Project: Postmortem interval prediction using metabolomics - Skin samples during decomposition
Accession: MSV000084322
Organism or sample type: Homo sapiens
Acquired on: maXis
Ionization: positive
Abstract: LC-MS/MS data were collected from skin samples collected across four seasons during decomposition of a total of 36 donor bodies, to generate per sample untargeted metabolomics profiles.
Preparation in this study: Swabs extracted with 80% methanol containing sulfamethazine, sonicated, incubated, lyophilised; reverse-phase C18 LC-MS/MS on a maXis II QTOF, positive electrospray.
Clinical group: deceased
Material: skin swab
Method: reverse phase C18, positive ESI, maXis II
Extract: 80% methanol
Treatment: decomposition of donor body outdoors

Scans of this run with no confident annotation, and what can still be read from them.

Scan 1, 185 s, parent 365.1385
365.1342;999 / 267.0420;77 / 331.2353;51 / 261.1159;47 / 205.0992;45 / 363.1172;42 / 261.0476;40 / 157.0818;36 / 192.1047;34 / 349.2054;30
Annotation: Best ion formula, uncertain: C20H22NaO5+. This ion alone may not settle the call.

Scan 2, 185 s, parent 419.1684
205.0872;999 "C12H13O3+" / 173.0606;778 "C11H9O2+" / 217.0874;546 "C13H13O3+" / 167.0711;501 "C9H11O3+" / 265.1048;489 "C14H17O5+ loss of C8H10O3" / 190.0578;416 / 247.1069;377 / 401.1606;337 "C22H25O7+ loss of H2O" / 223.0854;325 / 220.0929;285
Annotation: Tentatively syringaresinol, COc1cc(C2OCC3C(c4cc(OC)c(O)c(OC)c4)OCC23)cc(OC)c1O (C22H26O8, [M+H]+). Likely class: Furanoid lignans.
Possible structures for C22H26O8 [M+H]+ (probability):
- syringaresinol, COc1cc(C2OCC3C(c4cc(OC)c(O)c(OC)c4)OCC23)cc(OC)c1O, p=0.59
- COc1cc(C2OCC3C(c4cc(O)c(OC)c(OC)c4)OCC23)cc(O)c1OC (in silico), p=0.03
- not listed, p=0.38

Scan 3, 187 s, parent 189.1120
189.1120;999 "C9H17O4+ (precursor)" / 125.0955;114 "C8H13O+ loss of CH2O2 + H2O" / 97.0991;109 / 171.1001;105 "C9H15O3+ loss of H2O" / 135.0840;40 / 98.1032;30 / 126.1006;17 / 117.0694;14 "C9H9+ loss of H8O4" / 139.9360;13 / 136.0621;12
Annotation: Likely formula C9H16O4 ([M+H]+, ion C9H17O4+). This scan alone may not settle the call.
Possible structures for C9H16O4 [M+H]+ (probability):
- Azelaic acid, O=C(O)CCCCCCCC(=O)O, p=0.36
- not listed, p=0.64

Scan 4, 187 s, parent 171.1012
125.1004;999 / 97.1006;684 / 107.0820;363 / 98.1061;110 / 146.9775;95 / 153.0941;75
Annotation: The ion is C9H15O3+. This scan alone may not settle the call. Much of the strong signal is not assigned to this ion.

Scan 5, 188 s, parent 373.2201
211.1688;999 "C13H23O2+ loss of C6H10O5" / 193.1579;170 "C13H21O+ loss of C6H12O6" / 212.1716;163 / 109.1035;97 / 135.1214;77 / 89.0602;67 "C4H9O2+" / 133.0850;66 "C6H13O3+" / 175.1508;66 / 211.0880;42 / 176.1514;39
Annotation: Likely formula C19H32O7 ([M+H]+, ion C19H33O7+). This scan alone may not settle the call.

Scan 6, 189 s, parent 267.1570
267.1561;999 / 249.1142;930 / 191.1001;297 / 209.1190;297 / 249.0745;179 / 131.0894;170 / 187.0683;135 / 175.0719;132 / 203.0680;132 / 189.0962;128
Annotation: Best ion formula, uncertain: C15H23O4+. This scan alone may not settle the call. Much of the strong signal is not assigned to this ion.

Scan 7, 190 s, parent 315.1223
149.0598;999 "C9H9O2+ loss of C9H10O3" / 107.0500;168 "C7H7O+" / 105.0350;160 "C7H5O+" / 150.0655;139 / 187.1066;65 / 107.0321;59 / 277.1883;54 / 93.0692;51 "C7H9+" / 245.0759;50 / 225.0899;48 "C15H13O2+ loss of C3H6O3"
Annotation: Likely formula C18H18O5 ([M+H]+, ion C18H19O5+). This scan alone may not settle the call.
Possible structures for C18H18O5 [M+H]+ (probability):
- 4'-Hydroxyenterolactone, O=C1OCC(Cc2ccc(O)c(O)c2)C1Cc1cccc(O)c1, p=0.06
- 2'-Hydroxyenterolactone, O=C1OCC(Cc2cccc(O)c2O)C1Cc1cccc(O)c1, p=0.05
- 6'-Hydroxyenterolactone, O=C1OCC(Cc2cc(O)ccc2O)C1Cc1cccc(O)c1, p=0.04
- not listed, p=0.85

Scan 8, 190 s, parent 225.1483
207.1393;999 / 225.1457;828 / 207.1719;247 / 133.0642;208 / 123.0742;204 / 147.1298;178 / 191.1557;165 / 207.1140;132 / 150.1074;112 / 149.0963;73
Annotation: Losses from the precursor: H2O to 207.1393. Tentative formulas, best first: C13H21O3+ (29% of fragment height). If right, neutral C13H20O3, [M+H]+. Under C13H21O3+: fragments: 207.1393 C13H19O2+, 149.0963 C10H13O+. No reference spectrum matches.
